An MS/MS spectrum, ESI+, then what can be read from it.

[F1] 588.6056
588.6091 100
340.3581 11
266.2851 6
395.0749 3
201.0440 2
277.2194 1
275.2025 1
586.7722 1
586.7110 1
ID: Main product ions: 340.3581 C22H46NO+, 266.2851 C18H36N+. C40H78NO+; most likely C40H77NO as [M+H]+. No structure assigned. Retention 510 s.
Candidates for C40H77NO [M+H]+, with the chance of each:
N-[(9Z,12Z)-octadeca-9,12-dienyl]docosanamide, CCCCCC=CCC=CCCCCCCCCNC(=O)CCCCCCCCCCCCCCCCCCCCC: 0.42
not listed: 0.58

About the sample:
Sample origin: Homo sapiens
Sample metadata: method: QTOF positive mode; material: white subcutaneous adipose tissue
Data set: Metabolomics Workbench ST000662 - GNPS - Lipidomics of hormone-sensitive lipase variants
